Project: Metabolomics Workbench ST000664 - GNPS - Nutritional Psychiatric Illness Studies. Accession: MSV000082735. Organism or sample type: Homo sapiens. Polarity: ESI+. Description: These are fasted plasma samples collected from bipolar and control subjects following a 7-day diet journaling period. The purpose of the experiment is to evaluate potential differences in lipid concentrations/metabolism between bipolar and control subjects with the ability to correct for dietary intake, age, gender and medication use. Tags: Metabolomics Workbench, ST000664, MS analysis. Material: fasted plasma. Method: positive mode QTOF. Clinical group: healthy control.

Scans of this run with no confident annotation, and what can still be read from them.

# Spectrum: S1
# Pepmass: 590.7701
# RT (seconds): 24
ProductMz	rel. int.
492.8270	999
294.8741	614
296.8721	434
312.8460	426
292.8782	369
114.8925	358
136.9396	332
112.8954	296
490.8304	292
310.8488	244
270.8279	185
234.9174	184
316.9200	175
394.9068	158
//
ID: Likely inorganic or metal-containing ion.

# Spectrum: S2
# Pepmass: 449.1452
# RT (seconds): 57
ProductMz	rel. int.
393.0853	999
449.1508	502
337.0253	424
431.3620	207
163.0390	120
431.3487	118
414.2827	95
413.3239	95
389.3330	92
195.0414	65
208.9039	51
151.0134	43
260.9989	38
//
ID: Ion formula probably C19H31O8P2+. A better scan would help confirm this.
Structure candidates for C19H30O8P2 [M+H]+, most likely first: CC(C)(C)c1ccc(OP2(=O)OCC3(COP(=O)(O)OC3)CO2)c(C(C)(C)C)c1 0.28; other 0.72
Peak formulas, by exact mass: 163.0390 = C9H7O3+; 195.0414 = C6H12O5P+; 337.0253 = C11H15O8P2+; 393.0853 = C15H23O8P2+ (C4H8 lost); 449.1508 = precursor

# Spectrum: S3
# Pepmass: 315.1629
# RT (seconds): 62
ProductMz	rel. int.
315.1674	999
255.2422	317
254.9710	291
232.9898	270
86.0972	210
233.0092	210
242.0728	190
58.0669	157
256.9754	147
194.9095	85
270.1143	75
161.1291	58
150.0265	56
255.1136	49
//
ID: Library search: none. Formula: undetermined. Low-mass fragments fit 86.0972 C5H12N+. Commonly read as 86.0972 (leucine or isoleucine immonium), though other structures fit.

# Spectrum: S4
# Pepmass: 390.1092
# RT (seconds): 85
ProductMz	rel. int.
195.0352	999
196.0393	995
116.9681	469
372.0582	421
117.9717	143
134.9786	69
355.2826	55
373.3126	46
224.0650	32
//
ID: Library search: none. Tentative formulas, best first: C16H19F3N3O3S+ 0.32.

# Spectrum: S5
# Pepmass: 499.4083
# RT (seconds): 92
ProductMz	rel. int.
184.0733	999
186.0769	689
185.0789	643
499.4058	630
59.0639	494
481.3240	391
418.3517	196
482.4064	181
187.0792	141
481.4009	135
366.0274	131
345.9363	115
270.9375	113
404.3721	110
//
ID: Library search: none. Formula: undetermined. Losses from the precursor: H2O to 481.4009.

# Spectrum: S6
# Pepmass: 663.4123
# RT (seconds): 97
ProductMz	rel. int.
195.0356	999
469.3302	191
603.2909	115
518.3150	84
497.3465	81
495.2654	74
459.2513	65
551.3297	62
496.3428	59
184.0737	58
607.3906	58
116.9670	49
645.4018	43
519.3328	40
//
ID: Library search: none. Tentative formulas, best first: C36H60N2O7P+ 0.21.

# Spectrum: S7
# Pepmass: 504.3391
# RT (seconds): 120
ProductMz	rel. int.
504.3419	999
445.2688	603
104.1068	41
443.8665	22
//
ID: A weak lead: LPC O-16:0, C24H52NO6P, [M+Na]+.
Peak formulas, by exact mass: 104.1068 = C5H14NO+; 445.2688 = C21H43NaO6P+ (C3H9N lost); 504.3419 = precursor

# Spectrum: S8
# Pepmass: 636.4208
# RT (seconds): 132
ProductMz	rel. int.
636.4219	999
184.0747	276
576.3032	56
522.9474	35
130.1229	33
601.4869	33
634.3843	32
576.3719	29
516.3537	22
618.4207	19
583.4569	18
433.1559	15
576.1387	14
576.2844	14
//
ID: Ion formula probably C32H63NO9P+.
Peak formulas, by exact mass: 130.1229 = C7H16NO+; 636.4219 = precursor

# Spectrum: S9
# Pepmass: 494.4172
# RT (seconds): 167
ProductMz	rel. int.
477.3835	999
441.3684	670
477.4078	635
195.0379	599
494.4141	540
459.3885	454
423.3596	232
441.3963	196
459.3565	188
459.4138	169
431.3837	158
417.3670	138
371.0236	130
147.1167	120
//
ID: Ion formula probably C30H56NO4+.

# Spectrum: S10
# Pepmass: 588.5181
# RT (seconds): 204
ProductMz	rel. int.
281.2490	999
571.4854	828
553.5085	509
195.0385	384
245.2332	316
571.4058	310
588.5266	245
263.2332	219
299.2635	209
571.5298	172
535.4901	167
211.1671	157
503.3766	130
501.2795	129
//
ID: Ion formula probably C34H70NO6+.

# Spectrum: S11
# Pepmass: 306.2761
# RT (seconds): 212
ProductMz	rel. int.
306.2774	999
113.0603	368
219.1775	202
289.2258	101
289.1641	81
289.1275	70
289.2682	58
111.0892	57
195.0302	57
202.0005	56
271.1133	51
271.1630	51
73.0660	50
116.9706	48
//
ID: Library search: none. Formula: undetermined. Low-mass fragments fit 73.0660 C4H9O+.

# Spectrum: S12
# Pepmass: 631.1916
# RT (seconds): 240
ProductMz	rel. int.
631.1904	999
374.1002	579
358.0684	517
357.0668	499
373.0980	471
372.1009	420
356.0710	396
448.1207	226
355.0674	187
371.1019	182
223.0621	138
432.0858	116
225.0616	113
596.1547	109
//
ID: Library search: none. Formula: undetermined. Losses from the precursor: H2O + NH3 to 596.1547.

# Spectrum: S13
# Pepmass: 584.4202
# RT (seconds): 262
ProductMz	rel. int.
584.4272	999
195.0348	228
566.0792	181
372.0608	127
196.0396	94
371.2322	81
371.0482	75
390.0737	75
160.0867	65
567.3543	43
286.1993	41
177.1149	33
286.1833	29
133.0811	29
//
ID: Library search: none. Formula: undetermined. Low-mass fragments fit 160.0867 C9H10N3+.

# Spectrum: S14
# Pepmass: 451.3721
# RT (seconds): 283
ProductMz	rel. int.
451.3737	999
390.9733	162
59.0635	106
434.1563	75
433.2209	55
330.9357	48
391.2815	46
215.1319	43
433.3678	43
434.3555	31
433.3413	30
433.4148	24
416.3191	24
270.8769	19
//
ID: Ion formula probably C26H52NaO4+. This ion alone may not settle the call.

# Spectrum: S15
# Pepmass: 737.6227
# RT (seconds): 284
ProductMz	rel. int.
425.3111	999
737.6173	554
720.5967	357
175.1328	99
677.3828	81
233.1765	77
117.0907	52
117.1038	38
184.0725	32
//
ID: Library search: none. Tentative formulas, best first: C40H85N2O9+ 0.28. Losses from the precursor: NH3 to 720.5967.

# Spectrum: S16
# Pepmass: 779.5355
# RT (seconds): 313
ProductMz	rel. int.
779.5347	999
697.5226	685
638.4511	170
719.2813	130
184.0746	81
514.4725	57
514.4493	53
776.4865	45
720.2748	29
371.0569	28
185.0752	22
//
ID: A weak lead: PC 36:6, C44H76NO8P, [M+H]+. The selected precursor is its M+1 isotope peak.

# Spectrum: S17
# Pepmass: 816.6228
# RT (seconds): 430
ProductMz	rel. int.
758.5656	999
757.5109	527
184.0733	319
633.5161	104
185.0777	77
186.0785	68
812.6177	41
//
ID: Ion formula probably C47H88NNaO6P+. This ion alone may not settle the call.
Peak formulas, by exact mass: 758.5656 = C44H80NaO6P+•

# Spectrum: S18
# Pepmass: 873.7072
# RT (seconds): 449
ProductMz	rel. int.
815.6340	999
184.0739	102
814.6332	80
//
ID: Ion formula probably C49H98N2O8P+.
Peak formulas, by exact mass: 184.0739 = C5H15NO4P+; 814.6332 = C46H89NO8P+ (C3H9N lost); 815.6340 = C45H88N2O8P+ (C4H10 lost)

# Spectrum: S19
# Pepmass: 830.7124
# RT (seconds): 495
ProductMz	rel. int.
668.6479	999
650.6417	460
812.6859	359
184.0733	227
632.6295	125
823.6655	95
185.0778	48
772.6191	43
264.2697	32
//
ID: Ion formula probably C48H96NO9+.
Peak formulas, by exact mass: 184.0733 = C9H12O4+•; 632.6295 = C46H80+•; 650.6417 = C42H84NO3+; 668.6479 = C46H84O2+•

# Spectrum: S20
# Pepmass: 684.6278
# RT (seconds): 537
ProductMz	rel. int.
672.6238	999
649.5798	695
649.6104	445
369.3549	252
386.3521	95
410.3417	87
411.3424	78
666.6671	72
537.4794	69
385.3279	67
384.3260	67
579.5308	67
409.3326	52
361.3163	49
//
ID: Likely the lipid Cer 43:2;O2 (C43H83NO3, [M+Na]+). This ion alone may not settle the call.
Peak formulas, by exact mass: 369.3549 = C27H45+; 384.3260 = C24H43NNaO+

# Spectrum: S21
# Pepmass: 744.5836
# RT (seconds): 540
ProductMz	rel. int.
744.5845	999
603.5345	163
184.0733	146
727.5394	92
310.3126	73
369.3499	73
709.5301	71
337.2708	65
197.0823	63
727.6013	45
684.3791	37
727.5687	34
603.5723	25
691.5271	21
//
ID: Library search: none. Formula: undetermined.

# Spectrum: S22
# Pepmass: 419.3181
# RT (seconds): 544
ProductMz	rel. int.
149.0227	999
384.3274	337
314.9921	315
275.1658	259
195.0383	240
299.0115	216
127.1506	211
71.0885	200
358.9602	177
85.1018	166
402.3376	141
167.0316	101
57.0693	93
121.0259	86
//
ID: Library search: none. Formula: undetermined. Low-mass fragments fit 85.1018 C6H13+, 57.0693 C4H9+.

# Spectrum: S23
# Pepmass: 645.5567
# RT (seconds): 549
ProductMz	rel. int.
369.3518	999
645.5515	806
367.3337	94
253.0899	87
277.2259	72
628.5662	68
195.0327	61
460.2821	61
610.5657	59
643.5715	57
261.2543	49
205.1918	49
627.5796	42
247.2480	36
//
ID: Likely the lipid CE 18:4 (C45H72O2, [M+H]+).
Peak formulas, by exact mass: 369.3518 = C27H45+

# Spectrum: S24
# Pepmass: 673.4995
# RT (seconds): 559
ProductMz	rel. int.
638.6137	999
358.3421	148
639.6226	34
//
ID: Likely inorganic or metal-containing ion. A better scan would help confirm this.

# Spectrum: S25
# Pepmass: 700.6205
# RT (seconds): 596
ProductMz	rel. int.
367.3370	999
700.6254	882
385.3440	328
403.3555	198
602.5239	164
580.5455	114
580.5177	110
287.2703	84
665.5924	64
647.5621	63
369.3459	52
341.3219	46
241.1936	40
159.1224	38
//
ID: Ion formula probably C45H82NO4+.
Structure candidates for C45H78O4 [M+NH4]+, most likely first: CCCCCCCCC1OC1CCCCCCCC(=O)OC1CCC2(C)C3CCC4(C)C(C(C)CCCC(C)C)CCC4C3CC3OC32C1 0.13; CCCCCCC(O)CC=CCCCCCCCC(=O)OC1CC(O)CC2=CCC3C4CCC(C(C)CCCC(C)C)C4(C)CCC3C21C 0.11; CCCCCC=CCC=CCCCCCCCC(=O)OC1CCC2(C)C3CCC4(C)C(C(C)CCCC(C)C)CCC4C3CC(O)C2(O)C1 (in silico) 0.05; CCCCCC=CCC=CCCCCCCCC(=O)OC1CC2C3CCC(C(C)CCCC(C)C)C3(C)CCC2C2(C)CCC(O)CC12O (in silico) 0.03; other 0.68
Peak formulas, by exact mass: 341.3219 = C25H41+; 367.3370 = C27H43+; 403.3555 = C27H47O2+; 580.5455 = C40H70NO+; 602.5239 = C39H70O4+•; 665.5924 = C45H77O3+ (H2O + NH3 lost); 700.6254 = precursor

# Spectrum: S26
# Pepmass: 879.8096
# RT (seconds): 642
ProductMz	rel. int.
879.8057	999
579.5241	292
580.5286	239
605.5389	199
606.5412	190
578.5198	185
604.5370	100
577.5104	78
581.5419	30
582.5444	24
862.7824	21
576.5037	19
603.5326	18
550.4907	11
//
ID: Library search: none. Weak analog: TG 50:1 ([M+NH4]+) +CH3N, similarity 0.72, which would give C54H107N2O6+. Formula: undetermined.

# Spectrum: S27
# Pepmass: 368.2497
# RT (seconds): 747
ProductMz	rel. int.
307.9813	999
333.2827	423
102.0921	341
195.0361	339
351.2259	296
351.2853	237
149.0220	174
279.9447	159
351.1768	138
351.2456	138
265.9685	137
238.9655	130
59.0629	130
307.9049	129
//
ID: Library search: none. Formula: undetermined. Losses from the precursor: NH3 to 351.2259. Low-mass fragments fit 102.0921 C5H12NO+.

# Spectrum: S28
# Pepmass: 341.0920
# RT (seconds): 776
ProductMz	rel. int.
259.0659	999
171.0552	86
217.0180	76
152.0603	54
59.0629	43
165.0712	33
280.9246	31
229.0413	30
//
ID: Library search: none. Tentative formulas, best first: C18H14FN2O4+ 0.19.

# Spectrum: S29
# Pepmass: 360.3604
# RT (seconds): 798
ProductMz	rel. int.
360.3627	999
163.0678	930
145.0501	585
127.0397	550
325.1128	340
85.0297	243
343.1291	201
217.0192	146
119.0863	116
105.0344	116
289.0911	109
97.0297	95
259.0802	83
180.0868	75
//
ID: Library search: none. Formula: undetermined. Low-mass fragments fit 119.0863 C9H11+, 97.0297 C5H5O2+, 85.0297 C4H5O2+.
